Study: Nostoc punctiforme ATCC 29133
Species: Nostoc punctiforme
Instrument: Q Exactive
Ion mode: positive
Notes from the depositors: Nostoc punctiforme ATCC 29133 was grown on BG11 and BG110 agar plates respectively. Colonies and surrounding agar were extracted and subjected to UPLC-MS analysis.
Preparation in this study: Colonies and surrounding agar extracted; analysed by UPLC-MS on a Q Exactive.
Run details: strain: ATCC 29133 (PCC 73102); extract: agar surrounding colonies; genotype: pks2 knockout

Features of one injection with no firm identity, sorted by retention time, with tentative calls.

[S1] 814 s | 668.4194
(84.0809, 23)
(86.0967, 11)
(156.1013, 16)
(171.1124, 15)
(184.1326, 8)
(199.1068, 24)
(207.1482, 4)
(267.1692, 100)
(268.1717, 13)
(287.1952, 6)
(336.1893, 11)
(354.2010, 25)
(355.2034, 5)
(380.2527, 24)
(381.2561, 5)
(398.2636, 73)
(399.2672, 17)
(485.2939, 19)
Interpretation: Low-mass fragments fit 86.0967 C5H12N+, 84.0809 C5H10N+.

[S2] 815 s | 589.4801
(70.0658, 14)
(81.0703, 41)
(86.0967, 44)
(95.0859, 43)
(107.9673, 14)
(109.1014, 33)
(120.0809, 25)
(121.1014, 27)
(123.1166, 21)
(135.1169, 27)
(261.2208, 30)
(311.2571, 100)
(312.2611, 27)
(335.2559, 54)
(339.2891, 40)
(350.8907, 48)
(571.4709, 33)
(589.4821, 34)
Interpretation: Low-mass fragments fit 135.1169 C10H15+, 123.1166 C9H15+, 121.1014 C9H13+, 120.0809 C8H10N+, 109.1014 C8H13+, 95.0859 C7H11+, 86.0967 C5H12N+, 81.0703 C6H9+, 70.0658 C4H8N+.

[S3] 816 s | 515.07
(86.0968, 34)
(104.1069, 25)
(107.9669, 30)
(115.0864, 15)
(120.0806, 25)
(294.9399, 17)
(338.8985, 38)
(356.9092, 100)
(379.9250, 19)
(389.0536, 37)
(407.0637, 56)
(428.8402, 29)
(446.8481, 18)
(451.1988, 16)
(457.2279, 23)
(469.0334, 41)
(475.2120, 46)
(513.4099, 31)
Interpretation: Reads as inorganic or metal-containing ion. This scan alone may not settle the call. Estimated probability 0.78.

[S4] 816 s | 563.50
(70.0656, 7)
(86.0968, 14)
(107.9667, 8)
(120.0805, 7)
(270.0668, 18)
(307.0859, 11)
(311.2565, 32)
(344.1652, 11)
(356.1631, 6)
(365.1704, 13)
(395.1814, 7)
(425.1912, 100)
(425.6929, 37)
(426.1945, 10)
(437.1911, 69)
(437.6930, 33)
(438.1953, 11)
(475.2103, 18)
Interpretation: Low-mass fragments fit 120.0805 C8H10N+, 86.0968 C5H12N+, 70.0656 C4H8N+.

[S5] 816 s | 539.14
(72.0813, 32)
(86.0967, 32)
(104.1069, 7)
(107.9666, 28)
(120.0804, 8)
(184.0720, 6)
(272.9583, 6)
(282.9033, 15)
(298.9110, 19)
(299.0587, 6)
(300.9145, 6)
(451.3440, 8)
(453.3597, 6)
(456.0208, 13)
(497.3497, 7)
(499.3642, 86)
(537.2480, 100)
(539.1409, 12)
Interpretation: Low-mass fragments fit 120.0804 C8H10N+, 104.1069 C5H14NO+, 86.0967 C5H12N+, 72.0813 C4H10N+.

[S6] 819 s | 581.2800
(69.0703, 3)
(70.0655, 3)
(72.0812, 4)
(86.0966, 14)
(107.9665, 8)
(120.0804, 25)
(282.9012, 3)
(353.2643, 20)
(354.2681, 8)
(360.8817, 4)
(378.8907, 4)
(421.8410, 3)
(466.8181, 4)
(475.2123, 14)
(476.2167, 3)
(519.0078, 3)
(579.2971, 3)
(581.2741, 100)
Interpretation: Low-mass fragments fit 120.0804 C8H10N+, 86.0966 C5H12N+, 72.0812 C4H10N+, 70.0655 C4H8N+, 69.0703 C5H9+.

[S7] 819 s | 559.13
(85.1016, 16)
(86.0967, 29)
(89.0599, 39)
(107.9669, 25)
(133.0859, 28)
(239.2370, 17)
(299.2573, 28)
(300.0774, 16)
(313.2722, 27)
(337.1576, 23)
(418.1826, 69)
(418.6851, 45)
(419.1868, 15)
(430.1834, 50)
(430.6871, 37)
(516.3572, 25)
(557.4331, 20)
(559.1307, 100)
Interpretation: Low-mass fragments fit 89.0599 C4H9O2+, 86.0967 C5H12N+, 85.1016 C6H13+.

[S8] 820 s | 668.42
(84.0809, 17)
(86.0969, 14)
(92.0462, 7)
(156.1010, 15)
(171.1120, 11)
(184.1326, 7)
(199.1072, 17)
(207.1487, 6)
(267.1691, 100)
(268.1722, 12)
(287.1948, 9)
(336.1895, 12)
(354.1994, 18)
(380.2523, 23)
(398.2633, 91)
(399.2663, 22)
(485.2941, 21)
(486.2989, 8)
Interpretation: Low-mass fragments fit 86.0969 C5H12N+, 84.0809 C5H10N+.

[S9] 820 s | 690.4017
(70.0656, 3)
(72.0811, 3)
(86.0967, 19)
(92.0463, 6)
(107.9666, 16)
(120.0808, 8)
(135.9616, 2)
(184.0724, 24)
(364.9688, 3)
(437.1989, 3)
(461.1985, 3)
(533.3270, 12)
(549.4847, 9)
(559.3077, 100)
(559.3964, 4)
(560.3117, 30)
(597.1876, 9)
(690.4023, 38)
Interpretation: Low-mass fragments fit 120.0808 C8H10N+, 86.0967 C5H12N+.

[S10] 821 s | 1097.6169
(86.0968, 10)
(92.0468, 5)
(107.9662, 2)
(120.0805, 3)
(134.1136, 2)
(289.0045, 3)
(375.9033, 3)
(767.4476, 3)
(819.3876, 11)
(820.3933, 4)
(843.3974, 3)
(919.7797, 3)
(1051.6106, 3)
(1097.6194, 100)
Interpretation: Low-mass fragments fit 120.0805 C8H10N+, 86.0968 C5H12N+.

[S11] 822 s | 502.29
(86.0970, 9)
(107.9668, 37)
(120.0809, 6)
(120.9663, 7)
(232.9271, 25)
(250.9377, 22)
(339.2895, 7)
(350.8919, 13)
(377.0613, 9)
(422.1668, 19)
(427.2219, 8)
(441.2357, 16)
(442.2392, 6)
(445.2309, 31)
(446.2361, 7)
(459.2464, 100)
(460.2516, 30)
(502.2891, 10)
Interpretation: Low-mass fragments fit 120.0809 C8H10N+, 86.0970 C5H12N+.

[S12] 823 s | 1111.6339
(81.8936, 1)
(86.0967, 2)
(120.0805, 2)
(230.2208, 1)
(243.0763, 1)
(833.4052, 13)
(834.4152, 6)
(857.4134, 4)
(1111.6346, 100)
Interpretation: Low-mass fragments fit 120.0805 C8H10N+, 86.0967 C5H12N+.

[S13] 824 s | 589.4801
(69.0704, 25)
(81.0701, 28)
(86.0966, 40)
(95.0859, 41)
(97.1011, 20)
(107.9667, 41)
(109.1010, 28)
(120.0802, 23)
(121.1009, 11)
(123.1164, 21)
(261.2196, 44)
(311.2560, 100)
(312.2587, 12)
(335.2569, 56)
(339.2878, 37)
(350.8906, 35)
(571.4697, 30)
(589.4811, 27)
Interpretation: Low-mass fragments fit 123.1164 C9H15+, 121.1009 C9H13+, 109.1010 C8H13+, 97.1011 C7H13+, 95.0859 C7H11+, 86.0966 C5H12N+, 81.0701 C6H9+, 69.0704 C5H9+.

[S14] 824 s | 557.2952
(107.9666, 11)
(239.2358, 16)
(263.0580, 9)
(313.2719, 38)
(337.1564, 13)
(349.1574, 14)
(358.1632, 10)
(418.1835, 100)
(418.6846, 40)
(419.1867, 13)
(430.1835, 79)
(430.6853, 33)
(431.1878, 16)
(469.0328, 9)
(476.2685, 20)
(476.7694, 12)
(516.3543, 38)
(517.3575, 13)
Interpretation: No annotation.

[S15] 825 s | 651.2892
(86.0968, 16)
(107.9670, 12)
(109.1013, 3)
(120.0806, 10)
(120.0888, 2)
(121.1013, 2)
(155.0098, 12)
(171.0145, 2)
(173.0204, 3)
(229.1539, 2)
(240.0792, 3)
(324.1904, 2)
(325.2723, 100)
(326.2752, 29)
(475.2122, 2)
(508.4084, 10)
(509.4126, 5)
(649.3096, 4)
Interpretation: Low-mass fragments fit 120.0806 C8H10N+, 86.0968 C5H12N+.

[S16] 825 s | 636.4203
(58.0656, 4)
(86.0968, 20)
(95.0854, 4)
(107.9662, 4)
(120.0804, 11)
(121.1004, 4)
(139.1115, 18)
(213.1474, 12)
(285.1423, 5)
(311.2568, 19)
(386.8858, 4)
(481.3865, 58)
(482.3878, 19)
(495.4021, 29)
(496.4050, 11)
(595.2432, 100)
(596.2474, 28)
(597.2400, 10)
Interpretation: Low-mass fragments fit 120.0804 C8H10N+, 86.0968 C5H12N+.

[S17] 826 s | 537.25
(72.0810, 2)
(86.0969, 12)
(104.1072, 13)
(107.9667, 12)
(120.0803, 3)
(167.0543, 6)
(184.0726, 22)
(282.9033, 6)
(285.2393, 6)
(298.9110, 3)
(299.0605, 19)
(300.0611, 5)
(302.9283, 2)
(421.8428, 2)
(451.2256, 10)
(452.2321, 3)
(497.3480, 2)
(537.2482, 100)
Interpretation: Low-mass fragments fit 104.1072 C5H14NO+, 86.0969 C5H12N+, 72.0810 C4H10N+.

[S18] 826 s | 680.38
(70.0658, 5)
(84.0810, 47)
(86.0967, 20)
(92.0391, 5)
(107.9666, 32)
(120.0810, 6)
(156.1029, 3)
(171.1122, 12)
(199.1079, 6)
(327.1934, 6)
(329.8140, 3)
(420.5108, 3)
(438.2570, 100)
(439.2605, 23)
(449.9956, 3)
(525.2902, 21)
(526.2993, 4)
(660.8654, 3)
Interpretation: Low-mass fragments fit 120.0810 C8H10N+, 86.0967 C5H12N+, 84.0810 C5H10N+.

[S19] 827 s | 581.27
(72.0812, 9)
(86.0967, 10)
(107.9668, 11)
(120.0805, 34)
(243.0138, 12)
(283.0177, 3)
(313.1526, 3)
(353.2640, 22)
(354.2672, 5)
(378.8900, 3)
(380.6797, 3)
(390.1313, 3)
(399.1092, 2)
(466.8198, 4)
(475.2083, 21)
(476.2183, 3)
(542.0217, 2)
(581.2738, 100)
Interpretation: Low-mass fragments fit 120.0805 C8H10N+, 86.0967 C5H12N+, 72.0812 C4H10N+.

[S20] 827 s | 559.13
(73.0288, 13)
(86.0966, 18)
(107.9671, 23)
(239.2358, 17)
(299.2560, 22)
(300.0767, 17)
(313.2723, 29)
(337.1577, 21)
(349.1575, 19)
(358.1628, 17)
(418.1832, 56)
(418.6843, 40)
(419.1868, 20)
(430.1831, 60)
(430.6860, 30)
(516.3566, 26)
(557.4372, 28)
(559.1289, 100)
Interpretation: Low-mass fragments fit 86.0966 C5H12N+, 73.0288 C3H5O2+.

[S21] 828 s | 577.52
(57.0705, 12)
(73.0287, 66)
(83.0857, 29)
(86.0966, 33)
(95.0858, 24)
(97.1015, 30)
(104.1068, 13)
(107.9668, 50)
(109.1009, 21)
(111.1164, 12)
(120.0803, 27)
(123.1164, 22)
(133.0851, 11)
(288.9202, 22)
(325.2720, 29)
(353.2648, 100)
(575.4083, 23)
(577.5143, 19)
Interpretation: Low-mass fragments fit 123.1164 C9H15+, 111.1164 C8H15+, 109.1009 C8H13+, 104.1068 C5H14NO+, 97.1015 C7H13+, 95.0858 C7H11+, 86.0966 C5H12N+, 83.0857 C6H11+, 73.0287 C3H5O2+, 57.0705 C4H9+.

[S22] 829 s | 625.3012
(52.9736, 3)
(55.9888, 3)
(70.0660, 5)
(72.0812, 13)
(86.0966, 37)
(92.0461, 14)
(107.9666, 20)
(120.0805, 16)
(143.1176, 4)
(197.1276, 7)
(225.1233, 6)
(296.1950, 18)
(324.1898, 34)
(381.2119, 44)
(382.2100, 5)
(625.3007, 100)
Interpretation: Low-mass fragments fit 120.0805 C8H10N+, 86.0966 C5H12N+, 72.0812 C4H10N+, 70.0660 C4H8N+.

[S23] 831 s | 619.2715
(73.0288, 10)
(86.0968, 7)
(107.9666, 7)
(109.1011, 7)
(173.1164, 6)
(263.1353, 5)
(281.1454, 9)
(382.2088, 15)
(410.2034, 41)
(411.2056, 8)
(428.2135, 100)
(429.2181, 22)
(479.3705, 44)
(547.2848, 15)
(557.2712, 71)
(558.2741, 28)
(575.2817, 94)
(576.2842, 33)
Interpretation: Low-mass fragments fit 109.1011 C8H13+, 86.0968 C5H12N+, 73.0288 C3H5O2+.

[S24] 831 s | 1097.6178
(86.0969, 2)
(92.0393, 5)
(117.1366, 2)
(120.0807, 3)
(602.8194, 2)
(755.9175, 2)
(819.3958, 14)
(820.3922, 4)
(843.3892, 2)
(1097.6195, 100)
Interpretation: Low-mass fragments fit 120.0807 C8H10N+, 86.0969 C5H12N+.

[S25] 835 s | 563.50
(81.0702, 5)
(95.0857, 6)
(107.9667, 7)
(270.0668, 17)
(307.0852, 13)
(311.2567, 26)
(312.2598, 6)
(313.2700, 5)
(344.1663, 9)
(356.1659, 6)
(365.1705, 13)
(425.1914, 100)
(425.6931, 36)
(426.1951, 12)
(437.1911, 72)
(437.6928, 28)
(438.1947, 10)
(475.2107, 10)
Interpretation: Low-mass fragments fit 95.0857 C7H11+, 81.0702 C6H9+.
